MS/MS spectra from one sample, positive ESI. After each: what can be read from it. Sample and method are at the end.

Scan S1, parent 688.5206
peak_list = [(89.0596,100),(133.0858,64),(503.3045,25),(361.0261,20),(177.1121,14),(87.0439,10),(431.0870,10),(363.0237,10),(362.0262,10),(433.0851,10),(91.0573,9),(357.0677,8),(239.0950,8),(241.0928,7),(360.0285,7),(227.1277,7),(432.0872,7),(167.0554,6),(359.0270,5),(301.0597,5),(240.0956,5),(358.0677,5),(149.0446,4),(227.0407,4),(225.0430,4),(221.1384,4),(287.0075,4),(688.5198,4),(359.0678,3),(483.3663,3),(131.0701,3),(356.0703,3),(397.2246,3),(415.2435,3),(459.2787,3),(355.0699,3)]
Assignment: Tentative composition C34H74NO12+. A better scan would help confirm this. Estimated probability 0.72. Eluted at 711 s.

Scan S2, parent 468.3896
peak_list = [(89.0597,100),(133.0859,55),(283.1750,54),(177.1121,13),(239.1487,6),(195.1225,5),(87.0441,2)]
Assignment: C24H54NO7+; most likely C24H50O7 as [M+NH4]+. No structure assigned. Class: Organooxygen compounds. Estimated probability 0.84. Eluted at 710 s.
Chance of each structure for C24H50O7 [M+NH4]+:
Hexaethylene glycol monododecyl ether, CCCCCCCCCCCCOCCOCCOCCOCCOCCOCCO (38%)
CCCCCCCCCCC(C)OCCOCCOCCOCCOCCOCCO (in silico) (5%)
other (57%)

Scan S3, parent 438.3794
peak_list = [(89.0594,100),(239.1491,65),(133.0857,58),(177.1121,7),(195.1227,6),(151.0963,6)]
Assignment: Main product ions: 239.1491 C10H23O6+, 195.1227 C8H19O5+, 151.0963 C6H15O4+. C23H52NO6+; most likely C23H48O6 as [M+NH4]+. No structure assigned. Estimated probability 0.89. Eluted at 709 s.
Chance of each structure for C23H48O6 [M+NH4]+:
2-[2-[2-[2-(2-tridecoxyethoxy)ethoxy]ethoxy]ethoxy]ethanol, CCCCCCCCCCCCCOCCOCCOCCOCCOCCO (20%)
CCCCCCCCCCCC(C)OCCOCCOCCOCCOCCO (in silico) (11%)
other (69%)

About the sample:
Sample origin: Escherichia coli
MS platform: Orbitrap ID-X
Medium: LB
Extract: methanol pellet extraction
Method: Orbitrap ID-X LC-MS/MS
Title: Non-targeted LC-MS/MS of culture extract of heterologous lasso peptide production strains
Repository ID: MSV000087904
